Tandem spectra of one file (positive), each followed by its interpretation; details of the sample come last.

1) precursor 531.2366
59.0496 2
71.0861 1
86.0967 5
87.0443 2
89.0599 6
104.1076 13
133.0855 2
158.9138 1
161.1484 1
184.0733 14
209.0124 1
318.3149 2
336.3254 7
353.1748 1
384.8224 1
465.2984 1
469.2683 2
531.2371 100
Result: Low-mass fragments fit 104.1076 C5H14NO+, 89.0599 C4H9O2+, 87.0443 C4H7O2+, 86.0967 C5H12N+, 71.0861 C5H11+, 59.0496 C3H7O+. Possible markers: 104.1076 (choline), 89.0599 (polyethylene glycol unit). Observed at 21.3 min.

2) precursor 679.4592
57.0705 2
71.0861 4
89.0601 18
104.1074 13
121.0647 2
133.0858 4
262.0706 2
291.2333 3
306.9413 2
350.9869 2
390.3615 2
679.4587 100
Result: [M+Na]+ of C33H68O12, probably PPG (11), CC(O)COC(C)COC(C)COC(C)COC(C)COC(C)COC(C)COC(C)COC(C)COC(C)COC(C)CO. Class: Organooxygen compounds. Another ion of the same compound would help confirm this. Observed at 21.3 min.
Peak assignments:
- m/z 57.0705 C4H9+
- m/z 71.0861 C5H11+
- m/z 89.0601 C4H9O2+ (piece *COC(C)CO)
- m/z 121.0647 C8H9O+
- m/z 133.0858 C6H13O3+
- m/z 291.2333 C19H31O2+
- m/z 679.4587 C33H68NaO12+ precursor

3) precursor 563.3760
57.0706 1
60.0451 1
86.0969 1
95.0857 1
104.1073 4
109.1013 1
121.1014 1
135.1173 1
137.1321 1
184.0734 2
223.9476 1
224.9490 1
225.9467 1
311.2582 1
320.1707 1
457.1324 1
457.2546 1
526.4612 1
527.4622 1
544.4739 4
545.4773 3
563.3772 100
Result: Low-mass fragments fit 135.1173 C10H15+, 121.1014 C9H13+, 109.1013 C8H13+, 104.1073 C5H14NO+, 95.0857 C7H11+, 86.0969 C5H12N+, 60.0451 C2H6NO+, 57.0706 C4H9+. Possible markers: 104.1073 (choline). Observed at 21.3 min.

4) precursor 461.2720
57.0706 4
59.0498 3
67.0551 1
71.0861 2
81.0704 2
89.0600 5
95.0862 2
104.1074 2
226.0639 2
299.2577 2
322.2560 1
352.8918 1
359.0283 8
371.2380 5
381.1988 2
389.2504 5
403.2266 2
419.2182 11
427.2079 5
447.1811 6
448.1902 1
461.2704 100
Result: Low-mass fragments fit 104.1074 C5H14NO+, 95.0862 C7H11+, 89.0600 C4H9O2+, 81.0704 C6H9+, 71.0861 C5H11+, 67.0551 C5H7+, 59.0498 C3H7O+, 57.0706 C4H9+. Possible markers: 104.1074 (choline), 89.0600 (polyethylene glycol unit). Observed at 21.3 min.

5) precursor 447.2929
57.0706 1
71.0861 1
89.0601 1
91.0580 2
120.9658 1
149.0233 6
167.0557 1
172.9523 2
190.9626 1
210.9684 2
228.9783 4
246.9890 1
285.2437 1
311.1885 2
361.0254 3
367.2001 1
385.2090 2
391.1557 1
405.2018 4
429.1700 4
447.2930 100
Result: Ion formula C21H44NaO8+; adduct and structure open. Another ion of the same compound would help confirm this. Observed at 21.3 min.

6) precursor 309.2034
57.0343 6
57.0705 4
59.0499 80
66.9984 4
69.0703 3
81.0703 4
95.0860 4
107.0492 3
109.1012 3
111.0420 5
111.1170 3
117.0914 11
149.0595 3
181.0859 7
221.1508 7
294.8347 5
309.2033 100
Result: [M+Na]+ of C16H30O4; best candidate, uncertain: 2,2,4-Trimethyl-1,3-pentadienol diisobutyrate, CC(C)C(=O)OCC(C)(C)C(OC(=O)C(C)C)C(C)C. Observed at 21.3 min.
Structure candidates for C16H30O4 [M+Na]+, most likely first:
- 2,2,4-Trimethyl-1,3-pentadienol diisobutyrate, CC(C)C(=O)OCC(C)(C)C(OC(=O)C(C)C)C(C)C, p=51%
- none of these, p=49%
Peak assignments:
- m/z 57.0343 C3H5O+
- m/z 57.0705 C4H9+
- m/z 59.0499 C3H7O+
- m/z 81.0703 C6H9+
- m/z 95.0860 C7H11+
- m/z 107.0492 C7H7O+
- m/z 111.0420 C4H8NaO2+
- m/z 117.0914 C6H13O2+
- m/z 221.1508 C12H22NaO2+
- m/z 309.2033 C16H30NaO4+ precursor

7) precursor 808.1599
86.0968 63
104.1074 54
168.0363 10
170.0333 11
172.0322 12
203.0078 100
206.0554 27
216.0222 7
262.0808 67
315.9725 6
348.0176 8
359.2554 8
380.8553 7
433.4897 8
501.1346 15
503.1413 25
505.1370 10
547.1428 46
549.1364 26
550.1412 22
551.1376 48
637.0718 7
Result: Low-mass fragments fit 104.1074 C5H14NO+, 86.0968 C5H12N+. Possible markers: 104.1074 (choline), 86.0968 (leucine or isoleucine immonium). Observed at 21.3 min.

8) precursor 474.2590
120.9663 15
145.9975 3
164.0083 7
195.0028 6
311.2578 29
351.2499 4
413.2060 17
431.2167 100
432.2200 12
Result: Tentatively the lipid LPE 16:1 (C21H42NO7P, [M+Na]+). Observed at 21.3 min.
Peak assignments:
- m/z 164.0083 C2H8NNaO4P+
- m/z 195.0028 C3H9NaO6P+
- m/z 413.2060 C19H35NaO6P+
- m/z 431.2167 C19H37NaO7P+

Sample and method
Organism or sample type: Bathymodiolus azoricus
MS platform: Q Exactive
Preparation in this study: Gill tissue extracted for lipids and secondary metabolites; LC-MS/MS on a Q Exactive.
Material: gill tissue
Study: Bathymodiolus comp
Repository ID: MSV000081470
